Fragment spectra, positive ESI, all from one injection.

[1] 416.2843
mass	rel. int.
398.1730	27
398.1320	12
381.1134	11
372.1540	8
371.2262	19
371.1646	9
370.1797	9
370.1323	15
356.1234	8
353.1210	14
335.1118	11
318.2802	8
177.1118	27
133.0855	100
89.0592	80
Tentative composition C18H42NO9+. RT 3.2 min.
Ranked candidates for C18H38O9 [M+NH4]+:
  3,6,9,12,15,18,21,24-octaoxahexacosan-1-ol, CCOCCOCCOCCOCCOCCOCCOCCOCCO, p=0.30
  none of these, p=0.70
Peak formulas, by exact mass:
  89.0592 C4H9O2+
  133.0855 C6H13O3+
  177.1118 C8H17O4+
  371.2262 C16H35O9+ (loss of C2H7N)

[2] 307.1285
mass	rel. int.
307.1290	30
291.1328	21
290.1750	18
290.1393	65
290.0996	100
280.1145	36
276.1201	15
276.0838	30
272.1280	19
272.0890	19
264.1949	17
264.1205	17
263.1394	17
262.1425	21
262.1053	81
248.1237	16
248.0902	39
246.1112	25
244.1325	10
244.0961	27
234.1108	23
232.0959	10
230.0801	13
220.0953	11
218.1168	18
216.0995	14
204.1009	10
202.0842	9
Neutral losses: CO2 to 263.1394. RT 3.0 min.

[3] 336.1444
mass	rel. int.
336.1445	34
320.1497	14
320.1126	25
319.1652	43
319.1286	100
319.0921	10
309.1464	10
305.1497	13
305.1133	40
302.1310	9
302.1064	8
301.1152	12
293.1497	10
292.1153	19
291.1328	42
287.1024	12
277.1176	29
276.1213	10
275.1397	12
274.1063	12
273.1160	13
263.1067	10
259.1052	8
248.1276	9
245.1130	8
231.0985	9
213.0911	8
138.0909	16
Likely metal adduct ion. RT 3.2 min.

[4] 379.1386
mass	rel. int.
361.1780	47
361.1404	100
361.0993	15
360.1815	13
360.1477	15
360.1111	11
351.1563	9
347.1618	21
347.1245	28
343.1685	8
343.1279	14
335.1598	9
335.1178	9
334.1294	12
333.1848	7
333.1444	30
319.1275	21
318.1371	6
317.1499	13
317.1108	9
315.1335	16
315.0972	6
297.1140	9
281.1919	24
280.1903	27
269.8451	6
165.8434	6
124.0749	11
Small ions: 124.0749 C7H10NO+. RT 3.1 min.

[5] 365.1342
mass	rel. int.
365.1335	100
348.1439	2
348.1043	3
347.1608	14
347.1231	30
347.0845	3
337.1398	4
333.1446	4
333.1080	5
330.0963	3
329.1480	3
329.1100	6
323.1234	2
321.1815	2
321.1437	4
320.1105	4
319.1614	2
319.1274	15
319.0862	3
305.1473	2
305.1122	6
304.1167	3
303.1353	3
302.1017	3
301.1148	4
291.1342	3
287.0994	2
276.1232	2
Tentative composition C20H22NaO5+. This scan alone may not settle the call. RT 2.6 min.

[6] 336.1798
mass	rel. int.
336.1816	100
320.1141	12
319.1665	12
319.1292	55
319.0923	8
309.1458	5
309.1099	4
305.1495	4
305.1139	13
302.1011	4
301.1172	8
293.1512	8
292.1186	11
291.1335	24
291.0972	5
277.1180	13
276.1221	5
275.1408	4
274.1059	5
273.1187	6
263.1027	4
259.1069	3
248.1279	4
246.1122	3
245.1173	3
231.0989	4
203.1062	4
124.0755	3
Small ions: 124.0755 C7H10NO+. RT 2.7 min.

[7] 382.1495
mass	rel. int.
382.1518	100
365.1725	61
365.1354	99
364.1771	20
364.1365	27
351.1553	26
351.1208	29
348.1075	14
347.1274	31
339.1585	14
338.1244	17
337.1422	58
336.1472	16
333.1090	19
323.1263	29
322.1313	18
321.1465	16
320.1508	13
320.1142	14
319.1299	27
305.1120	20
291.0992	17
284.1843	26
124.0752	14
Likely metal adduct ion. This scan alone may not settle the call. RT 3.1 min.

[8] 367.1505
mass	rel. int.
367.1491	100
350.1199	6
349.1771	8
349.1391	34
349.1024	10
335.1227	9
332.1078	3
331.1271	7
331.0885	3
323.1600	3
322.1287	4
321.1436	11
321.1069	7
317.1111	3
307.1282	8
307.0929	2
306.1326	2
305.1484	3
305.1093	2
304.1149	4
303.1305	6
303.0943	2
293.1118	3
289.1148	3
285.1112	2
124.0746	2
Neutral losses: H2O to 349.1391, CH4O to 335.1227, CH2O2 to 321.1436, C2H4O2 to 307.1282. RT 2.8 min.

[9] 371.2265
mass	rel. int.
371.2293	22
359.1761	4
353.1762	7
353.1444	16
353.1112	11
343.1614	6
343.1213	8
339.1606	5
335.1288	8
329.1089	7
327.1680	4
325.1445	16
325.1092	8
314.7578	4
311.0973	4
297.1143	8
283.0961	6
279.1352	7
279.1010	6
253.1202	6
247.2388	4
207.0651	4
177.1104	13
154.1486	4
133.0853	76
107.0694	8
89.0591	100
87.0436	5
Tentative composition C16H35O9+. RT 3.2 min.
Peak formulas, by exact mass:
  87.0436 C4H7O2+
  89.0591 C4H9O2+
  107.0694 C4H11O3+
  133.0853 C6H13O3+
  371.2293 precursor

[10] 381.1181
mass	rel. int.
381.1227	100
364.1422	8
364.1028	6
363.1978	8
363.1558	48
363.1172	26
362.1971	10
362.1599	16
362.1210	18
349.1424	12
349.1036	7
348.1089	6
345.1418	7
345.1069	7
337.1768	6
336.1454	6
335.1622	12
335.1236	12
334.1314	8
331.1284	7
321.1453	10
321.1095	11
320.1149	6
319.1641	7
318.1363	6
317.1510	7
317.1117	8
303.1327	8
Likely metal adduct ion. RT 2.9 min.

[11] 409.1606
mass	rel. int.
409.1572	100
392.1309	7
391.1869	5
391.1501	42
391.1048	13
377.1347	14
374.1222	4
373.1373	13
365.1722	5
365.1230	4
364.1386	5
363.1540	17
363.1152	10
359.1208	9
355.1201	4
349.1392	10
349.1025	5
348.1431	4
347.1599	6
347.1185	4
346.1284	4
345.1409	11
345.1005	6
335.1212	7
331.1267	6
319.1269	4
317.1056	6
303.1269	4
Neutral losses: H2O to 391.1501, CH4O to 377.1347, CH2O2 to 363.1540, C2H4O2 to 349.1392. Candidate ion formulas, none certain: C20H29N2O3S2+, score 0.47. RT 2.9 min.

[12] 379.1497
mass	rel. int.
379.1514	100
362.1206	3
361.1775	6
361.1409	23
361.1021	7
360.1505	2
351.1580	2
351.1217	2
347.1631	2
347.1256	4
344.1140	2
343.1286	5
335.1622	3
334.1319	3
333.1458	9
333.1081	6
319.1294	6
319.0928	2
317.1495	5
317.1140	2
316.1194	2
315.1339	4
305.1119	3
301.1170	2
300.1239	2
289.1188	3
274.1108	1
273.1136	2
Tentative composition C21H24NaO5+. This scan alone may not settle the call. RT 2.6 min.

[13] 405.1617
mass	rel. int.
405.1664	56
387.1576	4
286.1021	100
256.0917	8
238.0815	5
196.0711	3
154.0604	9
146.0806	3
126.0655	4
Small ions: 154.0604 C6H8N3O2+. Candidate ion formulas, none certain: C15H25N4O9+, score 0.14. RT 2.7 min.

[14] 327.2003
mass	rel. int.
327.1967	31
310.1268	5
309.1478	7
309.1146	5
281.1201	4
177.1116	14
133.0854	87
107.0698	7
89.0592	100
[M+H]+ of C14H30O8, probably heptaethylene glycol, OCCOCCOCCOCCOCCOCCOCCO. RT 3.0 min.
Ranked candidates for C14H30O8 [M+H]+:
  heptaethylene glycol, OCCOCCOCCOCCOCCOCCOCCO, p=0.85
  none of these, p=0.15
Peak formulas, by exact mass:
  89.0592 C4H9O2+
  107.0698 C4H11O3+
  133.0854 C6H13O3+
  177.1116 C8H17O4+
  327.1967 precursor

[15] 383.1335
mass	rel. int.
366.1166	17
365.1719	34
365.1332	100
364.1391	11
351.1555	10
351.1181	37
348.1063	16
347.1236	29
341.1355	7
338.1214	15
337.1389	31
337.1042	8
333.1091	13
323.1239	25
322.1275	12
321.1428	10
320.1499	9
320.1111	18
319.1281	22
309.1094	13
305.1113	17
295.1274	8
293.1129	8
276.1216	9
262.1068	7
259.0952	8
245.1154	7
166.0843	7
Likely metal adduct ion. RT 2.8 min.

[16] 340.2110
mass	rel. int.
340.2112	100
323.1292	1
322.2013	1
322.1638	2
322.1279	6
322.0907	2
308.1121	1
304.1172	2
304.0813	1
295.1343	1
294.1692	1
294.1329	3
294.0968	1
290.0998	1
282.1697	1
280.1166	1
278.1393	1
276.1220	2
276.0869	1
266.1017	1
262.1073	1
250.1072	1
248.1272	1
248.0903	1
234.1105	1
Likely calcium adduct ion: CaC12H34N3O5+. RT 3.0 min.

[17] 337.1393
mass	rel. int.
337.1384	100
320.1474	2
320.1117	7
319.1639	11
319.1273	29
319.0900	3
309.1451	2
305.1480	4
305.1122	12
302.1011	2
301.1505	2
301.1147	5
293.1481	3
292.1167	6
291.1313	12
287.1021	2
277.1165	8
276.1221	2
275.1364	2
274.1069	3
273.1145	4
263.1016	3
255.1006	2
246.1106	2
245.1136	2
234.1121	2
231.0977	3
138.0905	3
Tentative composition C16H21N2O6+. RT 3.2 min.
Peak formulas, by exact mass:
  138.0905 C8H12NO+
  234.1121 C13H16NO3+
  246.1106 C14H16NO3+ (loss of C2H5NO3)
  263.1016 C13H15N2O4+ (loss of C3H6O2)
  274.1069 C15H16NO4+ (loss of CH5NO2)
  276.1221 C15H18NO4+ (loss of CH3NO2)
  277.1165 C14H17N2O4+ (loss of C2H4O2)
  287.1021 C15H15N2O4+ (loss of CH6O2)
  292.1167 C15H18NO5+ (loss of CH3NO)
  293.1481 C15H21N2O4+ (loss of CO2)
  302.1011 C16H16NO5+ (loss of H2O + NH3)
  305.1122 C15H17N2O5+ (loss of CH4O)
  319.1273 C16H19N2O5+ (loss of H2O)
  320.1117 C16H18NO6+ (loss of NH3)
  337.1384 precursor

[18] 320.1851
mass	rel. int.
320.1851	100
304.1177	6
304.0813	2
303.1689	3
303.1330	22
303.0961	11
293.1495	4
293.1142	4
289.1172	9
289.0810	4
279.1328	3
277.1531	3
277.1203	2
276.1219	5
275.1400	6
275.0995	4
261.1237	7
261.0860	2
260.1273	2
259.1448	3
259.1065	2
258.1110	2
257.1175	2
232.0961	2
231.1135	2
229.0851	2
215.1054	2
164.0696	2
Likely calcium adduct ion: CaC12H30N3O4+. RT 2.8 min.

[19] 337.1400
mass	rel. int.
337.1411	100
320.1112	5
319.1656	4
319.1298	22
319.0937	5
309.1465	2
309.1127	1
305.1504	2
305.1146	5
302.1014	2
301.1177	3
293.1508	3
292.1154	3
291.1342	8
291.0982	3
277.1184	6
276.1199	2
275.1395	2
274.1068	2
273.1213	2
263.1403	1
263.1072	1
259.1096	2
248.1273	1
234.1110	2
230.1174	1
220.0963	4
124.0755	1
Tentative composition C16H26KO5+. This ion alone may not settle the call. RT 2.7 min.
Peak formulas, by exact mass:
  263.1403 C14H24KO2+ (loss of C2H2O3)
  275.1395 C15H24KO2+ (loss of CH2O3)
  277.1184 C14H22KO3+ (loss of C2H4O2)
  291.0982 C14H20KO4+ (loss of C2H6O)
  291.1342 C15H24KO3+ (loss of CH2O2)
  293.1508 C15H26KO3+ (loss of CO2)
  305.1146 C15H22KO4+ (loss of CH4O)
  319.1298 C16H24KO4+ (loss of H2O)
  337.1411 precursor

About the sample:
Source given for the study: environmental samples
Acquired on: Q Exactive
Study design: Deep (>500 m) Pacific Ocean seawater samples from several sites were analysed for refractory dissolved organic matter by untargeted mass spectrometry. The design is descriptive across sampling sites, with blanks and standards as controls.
Run details: material: deep seawater dissolved organic matter; setting: California Current Ecosystem, deep water (>500 m)
Data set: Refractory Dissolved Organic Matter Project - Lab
Keywords: dissolved organic matter
Accession: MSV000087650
